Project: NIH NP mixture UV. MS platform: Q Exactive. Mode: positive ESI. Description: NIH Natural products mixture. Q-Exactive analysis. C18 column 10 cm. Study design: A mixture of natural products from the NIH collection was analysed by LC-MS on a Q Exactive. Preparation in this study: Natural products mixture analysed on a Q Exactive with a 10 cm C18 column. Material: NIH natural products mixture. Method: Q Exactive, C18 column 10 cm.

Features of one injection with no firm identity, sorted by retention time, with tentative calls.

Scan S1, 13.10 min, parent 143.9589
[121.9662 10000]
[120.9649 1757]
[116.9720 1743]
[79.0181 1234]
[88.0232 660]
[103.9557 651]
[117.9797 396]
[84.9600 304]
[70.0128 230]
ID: Likely inorganic or metal-containing ion. (p = 0.80)

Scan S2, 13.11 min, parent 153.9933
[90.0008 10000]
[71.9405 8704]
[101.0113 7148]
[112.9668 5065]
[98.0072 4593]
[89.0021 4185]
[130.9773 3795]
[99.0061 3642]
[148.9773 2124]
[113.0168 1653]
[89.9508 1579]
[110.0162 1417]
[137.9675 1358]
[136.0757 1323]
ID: Unassigned.

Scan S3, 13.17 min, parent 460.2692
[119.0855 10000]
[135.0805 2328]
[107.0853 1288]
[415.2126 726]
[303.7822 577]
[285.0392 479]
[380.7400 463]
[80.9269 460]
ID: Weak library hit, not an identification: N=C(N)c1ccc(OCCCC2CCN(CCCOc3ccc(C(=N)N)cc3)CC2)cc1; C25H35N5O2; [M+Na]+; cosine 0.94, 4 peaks. Tentative formulas, best first: C26H38NO6+ (70% of fragment height). Under C26H38NO6+: assigned ions: 415.2126 C24H31O6+, 135.0805 C9H11O+, 119.0855 C9H11+, 107.0853 C8H11+.

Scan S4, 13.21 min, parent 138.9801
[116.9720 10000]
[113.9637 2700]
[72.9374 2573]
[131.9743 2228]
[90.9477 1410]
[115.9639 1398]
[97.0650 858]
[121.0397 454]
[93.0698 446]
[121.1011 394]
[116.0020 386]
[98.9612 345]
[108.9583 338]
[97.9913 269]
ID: Likely inorganic or metal-containing ion. (p = 0.80)

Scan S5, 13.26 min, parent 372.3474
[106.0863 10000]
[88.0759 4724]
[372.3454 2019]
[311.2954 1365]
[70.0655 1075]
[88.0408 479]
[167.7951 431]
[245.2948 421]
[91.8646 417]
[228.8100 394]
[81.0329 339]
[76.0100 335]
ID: [M+H]+ of C22H45NO3; probably N,N-bis(2-hydroxyethyl)octadecanamide, CCCCCCCCCCCCCCCCCC(=O)N(CCO)CCO or a near isomer. Likely class: Fatty Acyls. (p = 0.76).
Candidates for C22H45NO3 [M+H]+, with the chance of each: 0.76 N,N-bis(2-hydroxyethyl)octadecanamide, CCCCCCCCCCCCCCCCCC(=O)N(CCO)CCO | 0.24 something else
Assigned peaks: 372.3454 = C22H46NO3+ (precursor) | 106.0863 = C4H12NO2+ | 88.0759 = C4H10NO+ | 70.0655 = C4H8N+

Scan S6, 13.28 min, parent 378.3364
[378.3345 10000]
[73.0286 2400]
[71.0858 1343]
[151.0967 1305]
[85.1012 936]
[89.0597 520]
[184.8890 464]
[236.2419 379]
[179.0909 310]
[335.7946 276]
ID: Unknown.

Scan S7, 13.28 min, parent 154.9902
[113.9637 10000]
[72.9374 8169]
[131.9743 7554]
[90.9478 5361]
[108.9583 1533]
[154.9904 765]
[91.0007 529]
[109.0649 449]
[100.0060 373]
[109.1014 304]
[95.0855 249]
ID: Likely inorganic or metal-containing ion. (p = 0.80)

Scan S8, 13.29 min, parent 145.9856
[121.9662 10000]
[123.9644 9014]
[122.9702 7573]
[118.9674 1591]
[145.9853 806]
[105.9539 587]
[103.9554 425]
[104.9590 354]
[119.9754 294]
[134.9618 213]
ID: Likely inorganic or metal-containing ion. (p = 0.80)

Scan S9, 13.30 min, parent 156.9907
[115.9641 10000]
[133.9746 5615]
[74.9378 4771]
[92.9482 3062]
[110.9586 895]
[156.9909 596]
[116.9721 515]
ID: Likely inorganic or metal-containing ion. (p = 0.80)

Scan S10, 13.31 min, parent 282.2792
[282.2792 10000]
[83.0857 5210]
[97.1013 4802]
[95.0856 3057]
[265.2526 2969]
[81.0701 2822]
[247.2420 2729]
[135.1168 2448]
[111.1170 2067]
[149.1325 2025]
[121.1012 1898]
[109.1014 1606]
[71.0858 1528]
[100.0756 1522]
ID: A weak lead: FA 18:1 amide, C18H35NO, [M+H]+. (p = 0.52).
Assigned peaks: 282.2792 = C18H36NO+ (precursor) | 265.2526 = C18H33O+ loss of NH3 | 247.2420 = C18H31+ loss of H2O + NH3 | 149.1325 = C11H17+ | 135.1168 = C10H15+ | 121.1012 = C9H13+ | 111.1170 = C8H15+ | 109.1014 = C8H13+ | 100.0756 = C5H10NO+ | 97.1013 = C7H13+ | 95.0856 = C7H11+ | 83.0857 = C6H11+ | 81.0701 = C6H9+ | 71.0858 = C5H11+

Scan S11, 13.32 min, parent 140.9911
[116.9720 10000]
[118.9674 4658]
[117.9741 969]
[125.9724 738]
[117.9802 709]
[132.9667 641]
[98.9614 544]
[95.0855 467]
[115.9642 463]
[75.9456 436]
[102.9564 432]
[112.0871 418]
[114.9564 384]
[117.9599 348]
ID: Likely inorganic or metal-containing ion. (p = 0.80)

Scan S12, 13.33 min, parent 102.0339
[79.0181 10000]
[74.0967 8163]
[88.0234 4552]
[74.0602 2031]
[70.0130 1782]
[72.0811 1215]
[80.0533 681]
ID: No annotation.

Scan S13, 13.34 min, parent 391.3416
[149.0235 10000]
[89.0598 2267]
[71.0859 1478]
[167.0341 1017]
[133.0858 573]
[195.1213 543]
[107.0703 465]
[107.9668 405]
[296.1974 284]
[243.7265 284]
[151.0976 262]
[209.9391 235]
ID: Tentative composition C22H47O5+.

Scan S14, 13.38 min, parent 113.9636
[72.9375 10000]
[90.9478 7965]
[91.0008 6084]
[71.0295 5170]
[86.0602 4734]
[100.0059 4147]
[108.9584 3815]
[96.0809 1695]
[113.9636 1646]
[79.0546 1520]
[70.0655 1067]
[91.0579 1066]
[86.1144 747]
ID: Probably not a sample metabolite as such: iron adduct ion, FeC2H4NO+. (p = 0.97)

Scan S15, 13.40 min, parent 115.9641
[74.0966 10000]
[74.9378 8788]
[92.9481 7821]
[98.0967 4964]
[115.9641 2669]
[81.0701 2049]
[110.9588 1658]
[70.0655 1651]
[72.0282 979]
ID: Likely inorganic or metal-containing ion. (p = 0.80)

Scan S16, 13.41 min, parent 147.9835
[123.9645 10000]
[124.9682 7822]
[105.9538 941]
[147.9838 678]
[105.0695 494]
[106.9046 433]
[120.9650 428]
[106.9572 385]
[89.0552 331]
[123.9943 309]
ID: Likely inorganic or metal-containing ion. (p = 0.80)

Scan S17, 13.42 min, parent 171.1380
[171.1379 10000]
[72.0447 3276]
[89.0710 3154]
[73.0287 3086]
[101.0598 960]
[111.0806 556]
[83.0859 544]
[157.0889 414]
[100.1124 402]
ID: Ion formula C10H19O2+; adduct and structure open.

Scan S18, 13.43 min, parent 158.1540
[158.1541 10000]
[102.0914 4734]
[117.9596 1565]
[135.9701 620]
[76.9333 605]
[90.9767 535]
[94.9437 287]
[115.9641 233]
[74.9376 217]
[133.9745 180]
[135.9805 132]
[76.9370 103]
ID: C9H20NO+; most likely C9H19NO as [M+H]+. No structure assigned. (p = 0.88).
Assigned peaks: 158.1541 = C9H20NO+ (precursor) | 102.0914 = C5H12NO+ loss of C4H8

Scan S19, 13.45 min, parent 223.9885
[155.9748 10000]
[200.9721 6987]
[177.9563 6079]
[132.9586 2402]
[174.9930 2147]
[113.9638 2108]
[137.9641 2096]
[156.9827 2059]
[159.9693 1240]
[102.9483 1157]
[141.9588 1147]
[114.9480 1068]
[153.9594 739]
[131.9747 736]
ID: Likely inorganic or metal-containing ion. (p = 0.80)

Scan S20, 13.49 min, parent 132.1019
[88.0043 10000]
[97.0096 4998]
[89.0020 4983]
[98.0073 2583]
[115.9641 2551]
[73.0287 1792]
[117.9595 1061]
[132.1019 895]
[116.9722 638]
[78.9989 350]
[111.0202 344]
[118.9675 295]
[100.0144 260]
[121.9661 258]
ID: Ion formula C6H14NO2+; adduct and structure open. Much of the strong signal is not assigned to this ion.

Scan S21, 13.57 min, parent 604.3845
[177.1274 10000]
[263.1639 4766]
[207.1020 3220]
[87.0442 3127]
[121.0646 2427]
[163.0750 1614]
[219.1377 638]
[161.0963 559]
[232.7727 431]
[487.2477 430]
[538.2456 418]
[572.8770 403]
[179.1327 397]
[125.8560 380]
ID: [M+NH4]+ of C34H50O8; best candidate, uncertain: Cc1cc(CCC(=O)OCCOCCOCCOC(=O)CCc2cc(C)c(O)c(C(C)(C)C)c2)cc(C(C)(C)C)c1O. (p = 0.62).
Candidates for C34H50O8 [M+NH4]+, with the chance of each: 0.62 Cc1cc(CCC(=O)OCCOCCOCCOC(=O)CCc2cc(C)c(O)c(C(C)(C)C)c2)cc(C(C)(C)C)c1O | 0.38 something else
Assigned peaks: 263.1639 = C16H23O3+ | 219.1377 = C14H19O2+ | 207.1020 = C12H15O3+ | 177.1274 = C12H17O+ | 163.0750 = C10H11O2+ | 161.0963 = C11H13O+ | 121.0646 = C8H9O+ | 87.0442 = C4H7O2+

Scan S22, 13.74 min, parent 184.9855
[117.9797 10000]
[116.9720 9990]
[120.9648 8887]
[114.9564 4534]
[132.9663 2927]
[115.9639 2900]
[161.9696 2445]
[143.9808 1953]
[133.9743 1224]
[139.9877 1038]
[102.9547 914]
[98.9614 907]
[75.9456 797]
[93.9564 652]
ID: Likely inorganic or metal-containing ion. (p = 0.80)

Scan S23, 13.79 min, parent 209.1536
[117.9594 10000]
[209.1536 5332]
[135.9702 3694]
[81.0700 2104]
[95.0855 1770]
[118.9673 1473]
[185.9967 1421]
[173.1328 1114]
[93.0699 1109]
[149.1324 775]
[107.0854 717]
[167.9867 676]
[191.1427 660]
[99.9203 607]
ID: Tentative composition C13H21O2+. Much of the strong signal is not assigned to this ion.

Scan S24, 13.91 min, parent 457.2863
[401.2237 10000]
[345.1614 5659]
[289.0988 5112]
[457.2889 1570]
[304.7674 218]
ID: C28H42O3P+; most likely C28H41O3P as [M+H]+. No structure assigned. (p = 0.71).
Candidates for C28H41O3P [M+H]+, with the chance of each: 0.27 CC(C)(C)c1cc(C(C)(C)C)c2op(O)oc3c(C(C)(C)C)cc(C(C)(C)C)cc3c2c1 | 0.73 something else
Assigned peaks: 457.2889 = C28H42O3P+ (precursor) | 401.2237 = C24H34O3P+ loss of C4H8 | 345.1614 = C20H26O3P+ | 289.0988 = C16H18O3P+

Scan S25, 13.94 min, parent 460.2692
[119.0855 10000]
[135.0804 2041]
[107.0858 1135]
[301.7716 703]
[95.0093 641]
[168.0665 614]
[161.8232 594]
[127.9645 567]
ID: Tentative formulas, best first: C26H38NO6+ (59% of fragment height).

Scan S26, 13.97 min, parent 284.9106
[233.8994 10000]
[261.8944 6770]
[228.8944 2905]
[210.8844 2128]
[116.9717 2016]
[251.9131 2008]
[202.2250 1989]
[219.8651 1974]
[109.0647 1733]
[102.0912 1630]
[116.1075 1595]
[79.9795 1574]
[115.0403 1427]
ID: Likely inorganic or metal-containing ion. (p = 0.65)

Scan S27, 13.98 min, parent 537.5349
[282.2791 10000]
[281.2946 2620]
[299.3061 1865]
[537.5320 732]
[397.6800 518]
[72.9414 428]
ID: [M+H]+ of C34H68N2O2; a weak lead is N-[2-(hexadecanoylamino)ethyl]hexadecanamide, CCCCCCCCCCCCCCCC(=O)NCCNC(=O)CCCCCCCCCCCCCCC or something close to it. (p = 0.51).
Candidates for C34H68N2O2 [M+H]+, with the chance of each: 0.42 N-[2-(hexadecanoylamino)ethyl]hexadecanamide, CCCCCCCCCCCCCCCC(=O)NCCNC(=O)CCCCCCCCCCCCCCC | 0.04 2-hexyl-N-[2-(2-hexyldecanoylamino)ethyl]decanamide, CCCCCCCCC(CCCCCC)C(=O)NCCNC(=O)C(CCCCCC)CCCCCCCC | 0.54 something else
Assigned peaks: 537.5320 = C34H69N2O2+ (precursor) | 299.3061 = C18H39N2O+ | 282.2791 = C18H36NO+ | 281.2946 = C18H37N2+

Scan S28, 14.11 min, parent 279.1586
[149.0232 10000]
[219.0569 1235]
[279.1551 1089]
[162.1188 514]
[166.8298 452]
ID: C16H23O4+; most likely C16H22O4 as [M+H]+. No structure assigned. Likely class: Benzene and substituted derivatives. (p = 0.78).
Candidates for C16H22O4 [M+H]+, with the chance of each: 0.27 Dibutyl phthalate, CCCCOC(=O)c1ccccc1C(=O)OCCCC | 0.04 Diisobutyl phthalate, CC(C)COC(=O)c1ccccc1C(=O)OCC(C)C | 0.04 Octyl hydrogen phthalate, CCCCCCCCOC(=O)c1ccccc1C(=O)O | 0.65 something else
Assigned peaks: 149.0232 = C8H5O3+

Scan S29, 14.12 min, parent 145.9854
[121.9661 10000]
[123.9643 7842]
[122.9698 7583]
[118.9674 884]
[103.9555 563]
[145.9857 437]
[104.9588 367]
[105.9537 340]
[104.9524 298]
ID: Likely inorganic or metal-containing ion. (p = 0.80)
